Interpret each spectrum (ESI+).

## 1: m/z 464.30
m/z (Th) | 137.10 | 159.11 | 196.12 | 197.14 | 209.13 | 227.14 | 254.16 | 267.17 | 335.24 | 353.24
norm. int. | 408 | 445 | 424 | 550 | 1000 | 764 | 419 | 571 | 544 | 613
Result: Best ion formula, uncertain: C26H42NO6+. The call may need more than this one scan. Confidence 0.60. Retention 5.1 min.
Structure candidates for C26H41NO6 [M+H]+, most likely first: 7-oxo-glycodeoxycholate, CC(CCC(=O)NCC(=O)O)C1CCC2C3C(=O)CC4CC(O)CCC4(C)C3CC(O)C12C, p=0.26 | not listed, p=0.74

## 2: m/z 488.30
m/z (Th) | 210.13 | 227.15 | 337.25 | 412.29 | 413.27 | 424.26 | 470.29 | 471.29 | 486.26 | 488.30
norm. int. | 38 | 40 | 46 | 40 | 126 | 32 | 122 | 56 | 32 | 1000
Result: Best ion formula, uncertain: C26H43NNaO6+. This ion alone may not settle the call. Confidence 0.53. Retention 5.3 min.

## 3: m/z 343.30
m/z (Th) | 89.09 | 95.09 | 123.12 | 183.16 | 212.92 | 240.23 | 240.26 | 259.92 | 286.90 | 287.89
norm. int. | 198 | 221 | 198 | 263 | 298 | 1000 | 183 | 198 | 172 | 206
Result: Best ion formula, uncertain: C19H39N2O3+. A better scan would help confirm this. Retention 5.5 min.

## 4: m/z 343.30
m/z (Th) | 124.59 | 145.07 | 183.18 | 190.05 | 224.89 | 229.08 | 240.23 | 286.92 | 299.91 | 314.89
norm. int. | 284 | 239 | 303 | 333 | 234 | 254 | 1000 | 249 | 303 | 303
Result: The ion is C19H39N2O3+. A better scan would help confirm this. Retention 5.6 min.

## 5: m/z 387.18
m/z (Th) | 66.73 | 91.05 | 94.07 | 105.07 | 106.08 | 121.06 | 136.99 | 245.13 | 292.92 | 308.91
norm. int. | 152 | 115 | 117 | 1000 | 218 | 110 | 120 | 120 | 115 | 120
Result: Best ion formula, uncertain: C22H27O6+. A better scan would help confirm this. Confidence 0.68. Retention 5.9 min.
Structure candidates for C22H26O6 [M+H]+, most likely first: Cc1ccc(C2OC3COC(c4ccc(C)cc4)OC3C(C(O)CO)O2)cc1, p=0.27 | Cc1ccc(C2OC3COC(c4ccccc4C)OC3C(C(O)CO)O2)cc1, p=0.05 | Cc1cccc(C2OC3COC(c4cccc(C)c4)OC3C(C(O)CO)O2)c1, p=0.05 | not listed, p=0.63

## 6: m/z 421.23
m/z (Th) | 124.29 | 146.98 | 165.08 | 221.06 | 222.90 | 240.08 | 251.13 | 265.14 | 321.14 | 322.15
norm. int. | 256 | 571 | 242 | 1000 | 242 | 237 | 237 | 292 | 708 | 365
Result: Best ion formula, uncertain: C18H39NaO7P+. A better scan would help confirm this. Retention 7.0 min.

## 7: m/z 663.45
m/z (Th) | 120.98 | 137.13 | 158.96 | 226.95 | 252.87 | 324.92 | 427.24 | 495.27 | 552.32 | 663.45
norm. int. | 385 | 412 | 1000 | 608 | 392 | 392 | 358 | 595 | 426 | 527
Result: Best ion formula, uncertain: C42H64O4P+. The call may need more than this one scan. Retention 8.6 min.

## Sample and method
Organism listed for the study: Actinomyces
Instrument: maXis
Title: ICBG Stuffs Upload
